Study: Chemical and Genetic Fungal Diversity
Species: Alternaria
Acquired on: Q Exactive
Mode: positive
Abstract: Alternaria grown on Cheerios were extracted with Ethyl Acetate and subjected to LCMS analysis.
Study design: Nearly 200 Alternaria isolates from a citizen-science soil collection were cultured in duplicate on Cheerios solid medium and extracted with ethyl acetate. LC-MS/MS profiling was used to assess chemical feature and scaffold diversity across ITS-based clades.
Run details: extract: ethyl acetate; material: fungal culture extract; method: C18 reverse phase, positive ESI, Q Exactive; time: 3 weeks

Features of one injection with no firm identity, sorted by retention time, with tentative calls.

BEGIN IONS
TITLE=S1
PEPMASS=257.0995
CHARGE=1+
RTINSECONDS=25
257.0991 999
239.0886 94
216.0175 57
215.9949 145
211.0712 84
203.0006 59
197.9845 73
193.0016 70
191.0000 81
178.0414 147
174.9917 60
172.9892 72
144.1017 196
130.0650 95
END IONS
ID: Neutral losses: H2O to 239.0886. By mass alone: 130.0650 C9H8N+. Often a marker: 130.0650 (indole methylene); isomers are possible.

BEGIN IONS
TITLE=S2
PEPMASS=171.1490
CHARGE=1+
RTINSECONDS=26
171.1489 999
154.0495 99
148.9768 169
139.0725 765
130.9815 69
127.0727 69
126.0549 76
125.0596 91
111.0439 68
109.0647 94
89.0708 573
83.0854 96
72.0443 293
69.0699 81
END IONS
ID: Ion C9H19N2O+, likely [M+H]+ of C9H18N2O; structure open.

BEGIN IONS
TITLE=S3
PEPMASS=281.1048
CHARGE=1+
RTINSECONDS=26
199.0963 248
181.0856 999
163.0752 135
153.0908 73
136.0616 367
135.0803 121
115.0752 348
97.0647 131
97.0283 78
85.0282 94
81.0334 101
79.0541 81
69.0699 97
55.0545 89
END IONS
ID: By mass alone: 135.0803 C9H11O+, 115.0752 C6H11O2+, 97.0647 C6H9O+, 97.0283 C5H5O2+, 85.0282 C4H5O2+, 81.0334 C5H5O+, 79.0541 C6H7+, 69.0699 C5H9+, 55.0545 C4H7+.

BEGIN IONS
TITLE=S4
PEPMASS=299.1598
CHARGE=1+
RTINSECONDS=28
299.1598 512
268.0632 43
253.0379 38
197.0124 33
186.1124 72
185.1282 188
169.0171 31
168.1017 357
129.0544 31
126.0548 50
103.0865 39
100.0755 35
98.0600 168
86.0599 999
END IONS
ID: Tentative composition C14H23N2O5+.
Peaks:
  86.0599 C4H8NO+
  98.0600 C5H8NO+
  126.0548 C6H8NO2+ loss of C8H15NO3
  168.1017 C9H14NO2+ loss of C5H9NO3
  185.1282 C9H17N2O2+ loss of C5H6O3
  186.1124 C9H16NO3+ loss of C5H7NO2
  299.1598 C14H23N2O5+ (precursor)

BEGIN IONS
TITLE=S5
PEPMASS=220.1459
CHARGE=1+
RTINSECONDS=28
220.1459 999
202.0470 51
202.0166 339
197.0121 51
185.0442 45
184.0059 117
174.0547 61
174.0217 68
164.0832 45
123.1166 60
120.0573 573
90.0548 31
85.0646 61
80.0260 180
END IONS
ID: Ion C11H23ClNO+, likely [M+H]+ of C11H22ClNO; structure open.
Structure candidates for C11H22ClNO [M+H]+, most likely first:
  CC1(C)CC(O)CC(C)(C)N1CCCl (in silico) 0.13
  other 0.87
Peaks:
  80.0260 C2H7ClN+ loss of C9H16O
  85.0646 C5H9O+ loss of C6H14ClN
  120.0573 C5H11ClN+ loss of C6H12O
  123.1166 C9H15+ loss of C2H8ClNO
  164.0832 C7H15ClNO+ loss of C4H8
  220.1459 C11H23ClNO+ (precursor)

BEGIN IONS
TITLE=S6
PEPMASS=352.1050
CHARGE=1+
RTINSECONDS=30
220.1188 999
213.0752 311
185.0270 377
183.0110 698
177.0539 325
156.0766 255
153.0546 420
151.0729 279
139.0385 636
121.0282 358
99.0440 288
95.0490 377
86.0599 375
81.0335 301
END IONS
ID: By mass alone: 156.0766 C6H10N3O2+, 153.0546 C8H9O3+, 139.0385 C7H7O3+, 99.0440 C5H7O2+, 95.0490 C6H7O+, 86.0599 C4H8NO+, 81.0335 C5H5O+.

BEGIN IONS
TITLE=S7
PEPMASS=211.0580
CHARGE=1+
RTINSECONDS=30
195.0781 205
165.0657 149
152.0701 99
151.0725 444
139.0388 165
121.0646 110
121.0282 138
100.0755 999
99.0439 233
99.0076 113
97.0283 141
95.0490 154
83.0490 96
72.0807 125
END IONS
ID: Tentative composition C8H12NaO5+. Another ion of the same compound would help confirm this.
Peaks:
  83.0490 C5H7O+ loss of C3H5NaO4
  95.0490 C6H7O+ loss of C2H5NaO4
  97.0283 C5H5O2+ loss of C3H7NaO3
  99.0076 C4H3O3+ loss of C4H9NaO2
  99.0439 C5H7O2+ loss of C3H5NaO3
  121.0282 C7H5O2+ loss of CH7NaO3
  139.0388 C7H7O3+ loss of CH5NaO2

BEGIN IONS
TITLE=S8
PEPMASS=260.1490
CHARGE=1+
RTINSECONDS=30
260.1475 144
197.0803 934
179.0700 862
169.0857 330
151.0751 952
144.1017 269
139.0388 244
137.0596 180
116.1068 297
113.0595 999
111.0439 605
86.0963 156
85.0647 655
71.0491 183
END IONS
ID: Tentative composition C12H22NO5+.
Peaks:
  71.0491 C4H7O+ loss of C8H15NO4
  85.0647 C5H9O+ loss of C7H13NO4
  86.0963 C5H12N+ loss of C7H10O5
  111.0439 C6H7O2+ loss of C6H15NO3
  113.0595 C6H9O2+ loss of C6H13NO3
  116.1068 C6H14NO+ loss of C6H8O4
  137.0596 C8H9O2+ loss of C4H13NO3
  139.0388 C7H7O3+ loss of C5H15NO2
  144.1017 C7H14NO2+ loss of C5H8O3
  151.0751 C9H11O2+ loss of C3H11NO3
  169.0857 C9H13O3+ loss of C3H9NO2
  179.0700 C10H11O3+ loss of C2H11NO2
  197.0803 C10H13O4+ loss of C2H9NO
  260.1475 C12H22NO5+ (precursor)

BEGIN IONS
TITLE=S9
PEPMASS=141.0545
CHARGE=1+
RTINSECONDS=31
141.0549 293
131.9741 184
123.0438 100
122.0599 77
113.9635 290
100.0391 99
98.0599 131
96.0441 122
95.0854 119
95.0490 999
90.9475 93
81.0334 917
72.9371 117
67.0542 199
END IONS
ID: Ion C7H9O3+, likely [M+H]+ of C7H8O3; structure open.
Structure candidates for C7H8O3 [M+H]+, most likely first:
  3-(furan-2-yl)propanoic acid, O=C(O)CCc1ccco1 0.11
  other 0.89
Peaks:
  67.0542 C5H7+ loss of C2H2O3
  81.0334 C5H5O+ loss of C2H4O2
  95.0490 C6H7O+ loss of CH2O2
  123.0438 C7H7O2+ loss of H2O
  141.0549 C7H9O3+ (precursor)

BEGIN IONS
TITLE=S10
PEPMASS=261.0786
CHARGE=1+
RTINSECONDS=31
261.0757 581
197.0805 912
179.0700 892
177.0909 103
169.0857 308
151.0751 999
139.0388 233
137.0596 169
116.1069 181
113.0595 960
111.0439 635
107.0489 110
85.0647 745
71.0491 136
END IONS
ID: By mass alone: 139.0388 C7H7O3+, 137.0596 C8H9O2+, 113.0595 C6H9O2+, 111.0439 C6H7O2+, 107.0489 C7H7O+, 85.0647 C5H9O+, 71.0491 C4H7O+.

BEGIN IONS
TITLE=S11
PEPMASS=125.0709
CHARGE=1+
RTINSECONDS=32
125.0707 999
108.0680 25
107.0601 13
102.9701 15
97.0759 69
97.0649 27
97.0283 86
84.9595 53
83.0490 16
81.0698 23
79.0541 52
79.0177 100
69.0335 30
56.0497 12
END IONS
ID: Ion C6H9N2O+, likely [M+H]+ of C6H8N2O; structure open.
Peaks:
  56.0497 C3H6N+ loss of C3H3NO
  69.0335 C4H5O+ loss of C2H4N2
  79.0177 C5H3O+ loss of CH6N2
  83.0490 C5H7O+ loss of CH2N2
  97.0759 C5H9N2+ loss of CO
  107.0601 C6H7N2+ loss of H2O
  108.0680 C6H8N2+•
  125.0707 C6H9N2O+ (precursor)

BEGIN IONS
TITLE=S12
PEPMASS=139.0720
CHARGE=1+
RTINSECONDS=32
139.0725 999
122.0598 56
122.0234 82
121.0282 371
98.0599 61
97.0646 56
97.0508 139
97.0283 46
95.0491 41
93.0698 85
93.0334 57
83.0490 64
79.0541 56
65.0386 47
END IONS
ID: Ion formula C4H7N6+; adduct and structure open. A better scan would help confirm this.

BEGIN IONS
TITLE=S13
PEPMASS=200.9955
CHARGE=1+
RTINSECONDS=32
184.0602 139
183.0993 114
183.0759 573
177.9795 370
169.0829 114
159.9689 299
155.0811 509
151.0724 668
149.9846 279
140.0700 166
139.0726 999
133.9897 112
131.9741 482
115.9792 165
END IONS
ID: Reads as iron adduct ion (FeC5H9N2O3+).

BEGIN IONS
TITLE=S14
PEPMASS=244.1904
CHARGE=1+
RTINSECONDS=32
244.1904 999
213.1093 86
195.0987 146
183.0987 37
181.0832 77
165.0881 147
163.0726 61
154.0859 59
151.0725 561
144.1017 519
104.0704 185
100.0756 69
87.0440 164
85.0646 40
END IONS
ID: Ion C13H26NO3+, likely [M+H]+ of C13H25NO3; structure open.

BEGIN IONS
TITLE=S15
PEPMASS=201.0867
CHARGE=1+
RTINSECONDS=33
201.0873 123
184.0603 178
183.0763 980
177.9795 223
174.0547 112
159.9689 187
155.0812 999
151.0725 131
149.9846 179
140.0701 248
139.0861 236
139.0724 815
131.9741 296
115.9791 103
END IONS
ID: Ion C8H13N2O4+, likely [M+H]+ of C8H12N2O4; structure open.
Peaks:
  139.0861 C7H11N2O+ loss of CH2O3
  140.0701 C7H10NO2+ loss of CH3NO2
  155.0812 C7H11N2O2+ loss of CH2O2
  183.0763 C8H11N2O3+ loss of H2O
  184.0603 C8H10NO4+ loss of NH3
  201.0873 C8H13N2O4+ (precursor)

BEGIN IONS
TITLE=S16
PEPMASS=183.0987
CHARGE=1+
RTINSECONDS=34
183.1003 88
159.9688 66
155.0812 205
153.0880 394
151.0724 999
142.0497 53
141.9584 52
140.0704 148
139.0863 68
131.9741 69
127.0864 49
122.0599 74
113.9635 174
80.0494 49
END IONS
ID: Tentative composition C6H11N6O+. May be an in-source fragment.

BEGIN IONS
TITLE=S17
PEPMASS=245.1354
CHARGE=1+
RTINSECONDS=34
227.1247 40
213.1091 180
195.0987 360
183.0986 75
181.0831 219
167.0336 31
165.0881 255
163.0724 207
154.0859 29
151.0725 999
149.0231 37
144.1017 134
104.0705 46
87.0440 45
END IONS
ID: Tentative composition C8H17N6O3+. A better scan would help confirm this.
Structure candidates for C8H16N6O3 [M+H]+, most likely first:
  COCNc1nc(NCO)nc(NCOC)n1 0.25
  COCN(COC)c1nc(N)nc(NCO)n1 0.11
  other 0.64
Peaks:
  87.0440 C4H7O2+ loss of C4H10N6O
  104.0705 C4H10NO2+ loss of C4H7N5O
  163.0724 C6H7N6+ loss of C2H10O3
  165.0881 C6H9N6+ loss of C2H8O3
  181.0831 C6H9N6O+ loss of C2H8O2
  183.0986 C6H11N6O+ loss of C2H6O2
  195.0987 C7H11N6O+ loss of CH6O2
  213.1091 C7H13N6O2+ loss of CH4O

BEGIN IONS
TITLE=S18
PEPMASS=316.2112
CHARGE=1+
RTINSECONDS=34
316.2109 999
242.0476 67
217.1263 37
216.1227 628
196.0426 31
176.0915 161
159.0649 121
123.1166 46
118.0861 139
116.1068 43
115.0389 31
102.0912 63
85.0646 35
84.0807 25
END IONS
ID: Tentatively COC(=O)CCC(=O)OCCN1C(C)(C)CC(O)CC1(C)C (C16H29NO5, [M+H]+).
Structure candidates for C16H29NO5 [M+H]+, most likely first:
  COC(=O)CCC(=O)OCCN1C(C)(C)CC(O)CC1(C)C 0.63
  C=C(CC(=O)OC)OOCCN1C(C)(C)CC(O)CC1(C)C 0.06
  COC(=O)CCC(=O)OCCN1C(C)(C)CCC(O)C1(C)C 0.03
  other 0.28
Peaks:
  85.0646 C5H9O+
  102.0912 C5H12NO+
  115.0389 C5H7O3+
  116.1068 C6H14NO+
  118.0861 C5H12NO2+ loss of C11H18O3
  123.1166 C9H15+ loss of C7H15NO5
  159.0649 C7H11O4+ loss of C9H19NO
  176.0915 C7H14NO4+ loss of C9H16O
  216.1227 C10H18NO4+ loss of C6H12O
  316.2109 C16H30NO5+ (precursor)

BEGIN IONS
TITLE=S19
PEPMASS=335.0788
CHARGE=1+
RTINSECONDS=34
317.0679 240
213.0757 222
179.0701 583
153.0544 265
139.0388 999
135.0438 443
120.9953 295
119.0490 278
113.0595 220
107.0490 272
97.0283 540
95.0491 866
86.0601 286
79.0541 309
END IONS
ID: Ranked ion formulas (unconfirmed): C16H16ClN2O4+ (score 0.32, explains 91%). Neutral losses: H2O to 317.0679. By mass alone: 153.0544 C8H9O3+, 139.0388 C7H7O3+, 113.0595 C6H9O2+, 107.0490 C7H7O+, 97.0283 C5H5O2+, 95.0491 C6H7O+, 86.0601 C4H8NO+, 79.0541 C6H7+.

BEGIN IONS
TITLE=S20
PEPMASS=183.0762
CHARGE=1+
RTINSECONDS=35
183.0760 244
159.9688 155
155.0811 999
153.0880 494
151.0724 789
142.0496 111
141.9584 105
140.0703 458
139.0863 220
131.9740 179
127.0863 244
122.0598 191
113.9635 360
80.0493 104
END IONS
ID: Tentative composition C8H11N2O3+.
Peaks:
  80.0493 C5H6N+ loss of C3H5NO3
  122.0598 C7H8NO+ loss of CH3NO2
  127.0863 C6H11N2O+ loss of C2O2
  139.0863 C7H11N2O+ loss of CO2
  140.0703 C7H10NO2+ loss of HNCO
  142.0496 C6H8NO3+ loss of C2H3N
  155.0811 C7H11N2O2+ loss of CO
  183.0760 C8H11N2O3+ (precursor)

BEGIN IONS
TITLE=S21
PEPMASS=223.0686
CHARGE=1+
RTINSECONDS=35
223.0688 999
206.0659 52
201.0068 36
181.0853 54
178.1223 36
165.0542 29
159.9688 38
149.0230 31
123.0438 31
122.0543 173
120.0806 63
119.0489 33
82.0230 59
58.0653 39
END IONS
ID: Ion formula C8H12N2NaO4+; adduct and structure open. Another ion of the same compound would help confirm this.

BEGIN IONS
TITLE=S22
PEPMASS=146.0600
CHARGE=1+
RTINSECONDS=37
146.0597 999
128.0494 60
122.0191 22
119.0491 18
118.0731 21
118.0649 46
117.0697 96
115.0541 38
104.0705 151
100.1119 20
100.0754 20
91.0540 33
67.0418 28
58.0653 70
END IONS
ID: Ion formula C9H8NO+; adduct and structure open.

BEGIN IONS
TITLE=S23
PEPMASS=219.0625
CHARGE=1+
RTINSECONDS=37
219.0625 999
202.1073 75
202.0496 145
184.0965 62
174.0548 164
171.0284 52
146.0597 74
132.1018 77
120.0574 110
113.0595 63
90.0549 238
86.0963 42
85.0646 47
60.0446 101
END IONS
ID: By mass alone: 171.0284 C7H7O5+, 113.0595 C6H9O2+, 90.0549 C3H8NO2+, 86.0963 C5H12N+, 85.0646 C5H9O+, 60.0446 C2H6NO+. Often a marker: 86.0963 (leucine or isoleucine immonium); isomers are possible.

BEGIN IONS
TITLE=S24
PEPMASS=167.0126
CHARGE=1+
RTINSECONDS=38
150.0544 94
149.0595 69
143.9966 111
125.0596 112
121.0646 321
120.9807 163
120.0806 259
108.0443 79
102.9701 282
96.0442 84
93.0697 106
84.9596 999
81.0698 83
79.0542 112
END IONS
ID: Reads as calcium adduct ion (CaC5H7N2O2+). A better scan would help confirm this.

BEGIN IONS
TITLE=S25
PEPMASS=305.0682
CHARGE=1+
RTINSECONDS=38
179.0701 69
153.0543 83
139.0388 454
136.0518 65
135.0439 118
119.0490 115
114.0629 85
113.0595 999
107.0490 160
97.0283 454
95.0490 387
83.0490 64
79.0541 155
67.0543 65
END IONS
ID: Ion C12H17O7S+, likely [M+H]+ of C12H16O7S; structure open. Another ion of the same compound would help confirm this.
Peaks:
  67.0543 C5H7+
  79.0541 C6H7+
  83.0490 C5H7O+
  95.0490 C6H7O+
  97.0283 C5H5O2+
  107.0490 C7H7O+ loss of C5H10O6S
  113.0595 C6H9O2+ loss of C6H8O5S
  119.0490 C8H7O+ loss of C4H10O6S
  135.0439 C8H7O2+ loss of C4H10O5S
  139.0388 C7H7O3+ loss of C5H10O4S
  153.0543 C8H9O3+ loss of C4H8O4S
  179.0701 C10H11O3+ loss of C2H6O4S

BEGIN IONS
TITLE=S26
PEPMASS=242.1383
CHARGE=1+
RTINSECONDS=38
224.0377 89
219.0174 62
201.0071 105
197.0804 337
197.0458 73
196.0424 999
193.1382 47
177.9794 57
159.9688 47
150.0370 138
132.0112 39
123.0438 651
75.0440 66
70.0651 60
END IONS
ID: Ion formula C12H20NO4+; adduct and structure open. A better scan would help confirm this.

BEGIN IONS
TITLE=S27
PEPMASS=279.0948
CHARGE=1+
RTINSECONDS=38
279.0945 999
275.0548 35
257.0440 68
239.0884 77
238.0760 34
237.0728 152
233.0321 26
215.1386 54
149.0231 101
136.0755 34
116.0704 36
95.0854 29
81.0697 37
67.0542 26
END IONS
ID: By mass alone: 136.0755 C8H10NO+, 116.0704 C5H10NO2+, 95.0854 C7H11+, 81.0697 C6H9+, 67.0542 C5H7+. Often a marker: 136.0755 (tyrosine immonium); isomers are possible.

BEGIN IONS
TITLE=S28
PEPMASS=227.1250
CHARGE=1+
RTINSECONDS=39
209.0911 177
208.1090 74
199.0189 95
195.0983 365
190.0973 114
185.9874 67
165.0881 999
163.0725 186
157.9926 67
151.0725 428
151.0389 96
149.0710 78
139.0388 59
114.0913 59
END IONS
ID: Tentative composition C10H20NaO4+. Another ion of the same compound would help confirm this.
Peaks:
  151.0725 C7H12NaO2+ loss of C3H8O2
  165.0881 C8H14NaO2+ loss of C2H6O2
  195.0983 C9H16NaO3+ loss of CH4O

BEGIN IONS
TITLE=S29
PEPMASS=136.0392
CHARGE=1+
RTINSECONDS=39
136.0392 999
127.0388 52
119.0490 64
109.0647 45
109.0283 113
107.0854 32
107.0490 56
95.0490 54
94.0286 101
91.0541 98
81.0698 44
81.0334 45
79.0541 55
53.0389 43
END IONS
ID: Ion formula C7H6NO2+; adduct and structure open.
